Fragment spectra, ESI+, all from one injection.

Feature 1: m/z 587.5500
57.070/13[C4H9+]  59.050/154[C3H7O+]  81.031/10[C3H6NaO+]  81.070/12[C6H9+]  83.086/11[C6H11+]  95.085/15[C7H11+]  107.085/11[C8H11+]  110.096/12[C7H12N+]  117.091/39[C6H13O2+]  139.046/8  189.135/9  193.123/44[C12H17O2+]  215.863/12  261.146/37  383.046/11  474.311/17  475.319/15  475.922/11  587.550/999[precursor].
Assignment: [M+Na]+ of C36H72N2O2; a weak lead is N-[2-(hexadecanoylamino)ethyl]octadecanamide, CCCCCCCCCCCCCCCCCC(=O)NCCNC(=O)CCCCCCCCCCCCCCC or something close to it. Another ion of the same compound would help confirm this. Retention 428 s.

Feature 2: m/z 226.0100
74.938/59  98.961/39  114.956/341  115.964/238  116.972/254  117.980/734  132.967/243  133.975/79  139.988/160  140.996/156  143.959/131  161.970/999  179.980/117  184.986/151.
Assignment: Reads as inorganic or metal-containing ion. Retention 429 s.

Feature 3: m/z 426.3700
57.070/49[C4H9+]  69.070/106[C5H9+]  71.086/50[C5H11+]  81.070/138[C6H9+]  83.086/51[C6H11+]  95.086/170[C7H11+]  97.101/50[C7H13+]  107.086/96[C8H11+]  109.101/118[C8H13+]  121.101/80  123.117/43[C9H15+]  135.117/125[C10H15+]  145.101/110[C11H13+]  147.117/59[C11H15+]  149.133/47[C11H17+]  159.117/305[C12H15+]  161.133/93[C12H17+]  173.132/51[C13H17+]  213.164/52[C16H21+]  367.336/316[C27H43+]  384.363/338[C27H46N+]  426.373/999[precursor].
Assignment: Best ion formula, uncertain: C29H48NO+. Class: Steroids and steroid derivatives. Retention 429 s.
Chance of each structure: CC(=O)NC1CCC2(C)C(=CC=C3C2CCC2(C)C3CCC2C(C)CCCC(C)C)C1 as [M+H]+ (7%); CC(=O)NC1CC2C3CCC(C(C)CCCC(C)C)C3(C)CCC2C2(C)CCC(O)CC12O as [M+H-2H2O]+ (4%); other (89%)

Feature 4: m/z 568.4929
55.055/153[C4H7+]  57.034/126[C3H5O+]  83.049/80[C5H7O+]  85.065/294[C5H9O+]  99.044/999[C5H7O2+]  101.060/422[C5H9O2+]  105.070/136[C8H9+]  113.060/307[C6H9O2+]  119.086/91[C9H11+]  129.054/172[C6H9O3+]  133.101/473  147.117/213[C11H15+]  151.112/154[C10H15O+]  157.101/161[C12H13+]  165.127/110[C11H17O+]  175.112/577[C12H15O+]  193.122/728[C12H17O2+]  211.133/686[C12H19O3+]  283.280/113  284.286/80  311.313/128  312.317/92.
Assignment: Best ion formula, uncertain: C34H66NO5+. This scan alone may not settle the call. Retention 430 s.

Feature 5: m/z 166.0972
83.061/149[C4H7N2+]  107.061/62[C6H7N2+]  122.071/395[C6H8N3+]  124.087/999[C6H10N3+]  125.082/678  125.972/41  138.102/39  148.087/72[C8H10N3+]  166.098/333[precursor].
Assignment: Likely formula C8H11N3O ([M+H]+, ion C8H12N3O+). Retention 430 s.
Chance of each structure for C8H11N3O [M+H]+: N-[(2-methylpyrimidin-4-yl)methyl]acetamide, CC(=O)NCc1ccnc(C)n1 (5%); CC(=O)Cc1cnc(C)nc1N (in silico) (5%); Cc1ncc(CCC=O)c(N)n1 (in silico) (3%); other (87%)

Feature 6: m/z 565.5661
281.295/310[C18H37N2+]  282.279/999[C18H36NO+]  283.282/66  299.305/216[C18H39N2O+]  309.326/300[C20H41N2+]  310.310/999[C20H40NO+]  311.313/80  327.337/222[C20H43N2O+]  565.561/95[precursor].
Assignment: Likely N-[2-(hexadecanoylamino)ethyl]octadecanamide, CCCCCCCCCCCCCCCCCC(=O)NCCNC(=O)CCCCCCCCCCCCCCC or a close isomer (C36H72N2O2, [M+H]+). Retention 433 s.
Chance of each structure for C36H72N2O2 [M+H]+: N-[2-(hexadecanoylamino)ethyl]octadecanamide, CCCCCCCCCCCCCCCCCC(=O)NCCNC(=O)CCCCCCCCCCCCCCC (73%); other (27%)

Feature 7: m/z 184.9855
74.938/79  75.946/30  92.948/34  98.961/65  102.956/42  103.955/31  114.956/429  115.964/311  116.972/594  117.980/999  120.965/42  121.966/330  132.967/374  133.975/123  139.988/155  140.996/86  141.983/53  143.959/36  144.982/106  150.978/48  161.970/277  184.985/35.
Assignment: Reads as inorganic or metal-containing ion. Retention 433 s.

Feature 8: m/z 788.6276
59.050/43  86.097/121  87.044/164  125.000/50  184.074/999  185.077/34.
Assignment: Low-mass fragments fit 87.044 C4H7O2+, 86.097 C5H12N+. No formula scored well. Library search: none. Retention 436 s.

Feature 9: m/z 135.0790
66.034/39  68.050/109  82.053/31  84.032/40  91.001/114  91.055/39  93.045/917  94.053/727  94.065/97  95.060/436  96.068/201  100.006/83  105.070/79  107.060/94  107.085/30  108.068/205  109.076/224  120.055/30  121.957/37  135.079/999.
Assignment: Mass differences fit HCN to 108.068. Low-mass fragments fit 107.060 C6H7N2+, 105.070 C8H9+, 95.060 C5H7N2+, 94.065 C6H8N+, 93.045 C5H5N2+, 68.050 C4H6N+. No formula scored well. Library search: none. Retention 437 s.

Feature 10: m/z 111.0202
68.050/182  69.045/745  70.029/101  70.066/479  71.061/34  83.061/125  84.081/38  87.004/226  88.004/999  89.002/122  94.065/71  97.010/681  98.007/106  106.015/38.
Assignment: No formula scored well. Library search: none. Retention 437 s.

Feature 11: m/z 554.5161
57.070/66[C4H9+]  67.055/30  71.086/55[C5H11+]  73.029/109[C3H5O2+]  81.070/46[C6H9+]  82.065/38  85.101/37  89.060/106  133.086/70  252.269/219[C17H34N+]  264.269/999[C18H34N+]  265.272/55  282.279/92[C18H36NO+]  518.497/48  536.507/30.
Assignment: Likely formula C34H67NO4 ([M+H]+, ion C34H68NO4+). Retention 438 s.

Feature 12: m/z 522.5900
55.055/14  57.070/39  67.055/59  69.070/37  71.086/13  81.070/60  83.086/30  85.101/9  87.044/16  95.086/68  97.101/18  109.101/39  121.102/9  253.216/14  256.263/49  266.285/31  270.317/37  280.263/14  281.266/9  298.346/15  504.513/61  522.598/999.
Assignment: Low-mass fragments fit 109.101 C8H13+, 97.101 C7H13+, 95.086 C7H11+, 87.044 C4H7O2+, 85.101 C6H13+, 83.086 C6H11+, 81.070 C6H9+, 71.086 C5H11+, 69.070 C5H9+, 67.055 C5H7+, 57.070 C4H9+, 55.055 C4H7+. No formula scored well. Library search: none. Retention 439 s.

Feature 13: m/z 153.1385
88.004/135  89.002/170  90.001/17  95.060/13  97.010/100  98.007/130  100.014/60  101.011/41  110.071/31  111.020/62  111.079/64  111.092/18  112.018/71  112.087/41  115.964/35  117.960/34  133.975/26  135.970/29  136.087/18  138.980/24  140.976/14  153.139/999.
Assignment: Ion formula C9H17N2+; adduct and structure open. Another ion of the same compound would help confirm this. Retention 440 s.

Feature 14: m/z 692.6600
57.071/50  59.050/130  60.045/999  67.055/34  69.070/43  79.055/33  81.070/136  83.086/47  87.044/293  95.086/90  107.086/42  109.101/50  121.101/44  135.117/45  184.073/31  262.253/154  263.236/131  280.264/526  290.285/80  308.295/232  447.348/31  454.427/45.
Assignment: Low-mass fragments fit 95.086 C7H11+, 87.044 C4H7O2+, 81.070 C6H9+, 60.045 C2H6NO+, 59.050 C3H7O+, 57.071 C4H9+. No formula scored well. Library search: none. Retention 442 s.

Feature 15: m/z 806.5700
57.070/59[C4H9+]  67.055/156[C5H7+]  71.086/73[C5H11+]  81.070/260[C6H9+]  83.086/77[C6H11+]  86.097/488[C5H12N+]  95.086/242[C7H11+]  97.101/76[C7H13+]  107.085/132[C8H11+]  109.102/56[C8H13+]  111.081/60[C7H11O+]  119.086/57[C9H11+]  121.101/65  135.117/40[C10H15+]  146.982/999[C2H5NaO4P+]  153.092/38  184.074/76  255.232/169[C16H31O2+]  283.262/264[C18H35O2+]  623.503/143  703.306/40  747.484/42.
Assignment: Likely formula C44H82NO8P ([M+Na]+, ion C44H82NNaO8P+). Retention 442 s.

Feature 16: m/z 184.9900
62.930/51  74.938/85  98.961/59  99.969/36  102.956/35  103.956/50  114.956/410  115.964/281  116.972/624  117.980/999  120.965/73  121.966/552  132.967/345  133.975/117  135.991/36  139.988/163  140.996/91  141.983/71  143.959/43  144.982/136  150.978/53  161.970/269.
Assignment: Reads as inorganic or metal-containing ion. Retention 445 s.

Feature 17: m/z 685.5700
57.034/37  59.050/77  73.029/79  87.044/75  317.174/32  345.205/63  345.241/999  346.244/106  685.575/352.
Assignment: Low-mass fragments fit 87.044 C4H7O2+, 73.029 C3H5O2+, 59.050 C3H7O+. No formula scored well. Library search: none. Retention 445 s.

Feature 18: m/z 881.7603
55.055/197[C4H7+]  57.070/454[C4H9+]  67.055/417[C5H7+]  69.070/686[C5H9+]  71.086/388[C5H11+]  81.070/733[C6H9+]  83.086/578[C6H11+]  85.101/179[C6H13+]  93.070/254[C7H9+]  95.086/999[C7H11+]  97.101/343[C7H13+]  107.086/174[C8H11+]  109.101/514[C8H13+]  111.117/150[C8H15+]  121.101/388  123.117/219[C9H15+]  135.117/332[C10H15+]  149.133/135[C11H17+]  577.521/294[C37H69O4+]  599.500/353[C37H68NaO4+]  625.518/175[C39H70NaO4+]  881.760/670[precursor].
Assignment: Likely formula C55H102O6 ([M+Na]+, ion C55H102NaO6+). Retention 446 s.

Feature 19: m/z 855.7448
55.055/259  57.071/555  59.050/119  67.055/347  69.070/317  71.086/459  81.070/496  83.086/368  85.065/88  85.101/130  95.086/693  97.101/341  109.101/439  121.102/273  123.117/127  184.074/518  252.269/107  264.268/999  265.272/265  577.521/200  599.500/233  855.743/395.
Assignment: Low-mass fragments fit 123.117 C9H15+, 109.101 C8H13+, 97.101 C7H13+, 95.086 C7H11+, 85.101 C6H13+, 85.065 C5H9O+, 83.086 C6H11+, 81.070 C6H9+, 71.086 C5H11+, 69.070 C5H9+, 67.055 C5H7+, 59.050 C3H7O+, 57.071 C4H9+, 55.055 C4H7+. No formula scored well. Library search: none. Retention 446 s.

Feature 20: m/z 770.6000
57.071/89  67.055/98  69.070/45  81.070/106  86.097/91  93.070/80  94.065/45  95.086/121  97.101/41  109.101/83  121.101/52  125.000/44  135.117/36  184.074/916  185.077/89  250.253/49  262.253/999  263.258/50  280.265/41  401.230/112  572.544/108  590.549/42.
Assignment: Low-mass fragments fit 109.101 C8H13+, 95.086 C7H11+, 93.070 C7H9+, 86.097 C5H12N+, 81.070 C6H9+, 67.055 C5H7+, 57.071 C4H9+. No formula scored well. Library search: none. Retention 446 s.

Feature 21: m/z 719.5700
57.070/81[C4H9+]  69.070/38  71.086/32  81.070/91[C6H9+]  83.086/79[C6H11+]  86.097/90[C5H12N+]  87.044/46[C4H7O2+]  93.070/44[C7H9+]  95.086/83[C7H11+]  121.101/67  135.117/32  184.074/999[C5H15NO4P+]  411.362/79  577.519/97[C37H69O4+]  578.523/128  719.577/195[precursor].
Assignment: Likely formula C39H79N2O7P ([M+H]+, ion C39H80N2O7P+). This scan alone may not settle the call. Retention 448 s.

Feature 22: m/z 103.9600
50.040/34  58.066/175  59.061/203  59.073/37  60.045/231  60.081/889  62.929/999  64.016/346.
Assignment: No formula scored well. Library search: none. Retention 448 s.

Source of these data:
Source: Homo sapiens
Mass spectrometer: Q Exactive
Method: C18 positive ESI, Q Exactive
Extract: ethanol-water (9:1)
Clinical group: healthy
Material: vagina
Study: Amerindians UrbanizationGradient
MassIVE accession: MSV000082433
